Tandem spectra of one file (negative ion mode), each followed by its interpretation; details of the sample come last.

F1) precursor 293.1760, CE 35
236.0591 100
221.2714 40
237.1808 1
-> Tentative composition C17H25O4-. Some main peaks are unassigned, so the spectrum may be mixed. Observed at 74.6 min.

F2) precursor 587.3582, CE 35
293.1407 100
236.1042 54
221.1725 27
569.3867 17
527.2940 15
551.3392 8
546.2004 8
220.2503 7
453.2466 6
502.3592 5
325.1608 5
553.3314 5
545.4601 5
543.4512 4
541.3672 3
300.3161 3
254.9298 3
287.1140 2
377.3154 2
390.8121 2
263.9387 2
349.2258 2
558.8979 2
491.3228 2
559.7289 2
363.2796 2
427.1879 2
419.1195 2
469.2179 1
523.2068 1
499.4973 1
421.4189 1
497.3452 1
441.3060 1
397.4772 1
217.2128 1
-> Peaks explained: 551.3392 C34H47O6-, 293.1407 C16H21O5-. Tentative composition C34H51O8-. Observed at 74.2 min.

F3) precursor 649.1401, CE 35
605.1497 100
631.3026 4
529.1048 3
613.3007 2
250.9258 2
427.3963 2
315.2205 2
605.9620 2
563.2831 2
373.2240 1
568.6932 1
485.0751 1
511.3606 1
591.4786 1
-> Precursor loses CO2 to 605.1497. Tentative composition C29H29O17-. A better scan would help confirm this. Estimated probability 0.69. Observed at 75.0 min.

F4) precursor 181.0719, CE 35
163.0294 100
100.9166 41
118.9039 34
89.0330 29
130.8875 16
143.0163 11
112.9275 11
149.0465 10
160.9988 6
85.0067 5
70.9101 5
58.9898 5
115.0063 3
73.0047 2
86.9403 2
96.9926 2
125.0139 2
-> Tentative composition C6H13O6-. A better scan would help confirm this. Some main peaks are unassigned, so the spectrum may be mixed. Observed at 74.7 min.

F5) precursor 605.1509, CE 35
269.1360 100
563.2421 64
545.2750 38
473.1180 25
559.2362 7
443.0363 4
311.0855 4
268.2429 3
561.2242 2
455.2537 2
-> Tentative composition C28H29O15-. A better scan would help confirm this. Some main peaks are unassigned, so the spectrum may be mixed. Observed at 75.0 min.

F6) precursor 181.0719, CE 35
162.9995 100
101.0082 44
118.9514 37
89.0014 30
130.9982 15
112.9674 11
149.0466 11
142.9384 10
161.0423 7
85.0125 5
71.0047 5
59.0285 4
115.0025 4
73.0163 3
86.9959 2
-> Precursor loses CH4O to 149.0466. Tentative composition C6H13O6-. Some main peaks are unassigned, so the spectrum may be mixed. Observed at 74.6 min.

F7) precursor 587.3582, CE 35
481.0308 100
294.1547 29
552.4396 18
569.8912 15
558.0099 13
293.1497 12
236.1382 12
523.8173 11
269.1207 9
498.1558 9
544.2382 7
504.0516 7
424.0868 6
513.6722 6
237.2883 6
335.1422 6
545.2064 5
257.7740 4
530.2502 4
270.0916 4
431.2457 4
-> Tentative composition C34H51O8-. A better scan would help confirm this. Some main peaks are unassigned, so the spectrum may be mixed. Observed at 74.2 min.

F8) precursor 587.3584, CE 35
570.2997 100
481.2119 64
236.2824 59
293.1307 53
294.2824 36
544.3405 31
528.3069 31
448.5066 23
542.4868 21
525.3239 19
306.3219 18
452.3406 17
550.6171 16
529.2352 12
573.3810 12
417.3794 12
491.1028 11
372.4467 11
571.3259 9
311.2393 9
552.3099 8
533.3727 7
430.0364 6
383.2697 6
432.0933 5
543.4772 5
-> Fragment formulas: 571.3259 C33H47O8-, 525.3239 C32H45O6-. Tentative composition C34H51O8-. Some main peaks are unassigned, so the spectrum may be mixed. Observed at 74.2 min.

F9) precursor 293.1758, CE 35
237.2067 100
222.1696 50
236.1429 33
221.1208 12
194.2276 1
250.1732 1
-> Tentative composition C17H25O4-. Some main peaks are unassigned, so the spectrum may be mixed. Observed at 74.2 min.

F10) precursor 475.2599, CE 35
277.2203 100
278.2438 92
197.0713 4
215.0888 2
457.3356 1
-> Candidate ion formulas, none certain: C21H39N4O6S- 0.11. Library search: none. Observed at 74.8 min.

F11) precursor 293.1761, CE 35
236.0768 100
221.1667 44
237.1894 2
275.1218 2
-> The ion is C17H25O4-. A better scan would help confirm this. Some main peaks are unassigned, so the spectrum may be mixed. Observed at 74.6 min.

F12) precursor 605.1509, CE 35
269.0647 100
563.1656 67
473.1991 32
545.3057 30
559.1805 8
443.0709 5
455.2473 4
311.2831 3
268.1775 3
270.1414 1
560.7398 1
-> Tentative composition C28H29O15-. A better scan would help confirm this. Some main peaks are unassigned, so the spectrum may be mixed. Observed at 74.9 min.

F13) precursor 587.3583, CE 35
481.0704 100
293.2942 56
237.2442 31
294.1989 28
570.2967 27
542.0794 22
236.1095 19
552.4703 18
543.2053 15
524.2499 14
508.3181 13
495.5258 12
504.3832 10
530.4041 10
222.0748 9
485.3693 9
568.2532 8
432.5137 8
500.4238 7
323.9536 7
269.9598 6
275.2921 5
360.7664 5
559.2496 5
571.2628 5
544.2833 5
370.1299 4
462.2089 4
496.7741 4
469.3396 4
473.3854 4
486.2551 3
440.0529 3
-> Tentative composition C34H51O8-. Some main peaks are unassigned, so the spectrum may be mixed. Observed at 74.3 min.

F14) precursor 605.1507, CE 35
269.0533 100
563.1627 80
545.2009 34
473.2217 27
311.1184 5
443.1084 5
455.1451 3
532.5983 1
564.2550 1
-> Tentative composition C28H29O15-. A better scan would help confirm this. Some main peaks are unassigned, so the spectrum may be mixed. Observed at 74.4 min.

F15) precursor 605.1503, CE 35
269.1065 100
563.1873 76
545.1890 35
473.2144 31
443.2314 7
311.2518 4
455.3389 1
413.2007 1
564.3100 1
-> Tentative composition C28H29O15-. A better scan would help confirm this. Some main peaks are unassigned, so the spectrum may be mixed. Observed at 74.3 min.

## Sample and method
Listed for the study as a whole: Petroselinum crispum, blank sample
Mass spectrometer: LTQ-FT (Thermo Fisher Scientific)
Sample metadata: tissue: shoot; organism: Petroselinum crispum; treatment: greenhouse grown, 15N labeled
Dataset: LC-MS analysis of parsley
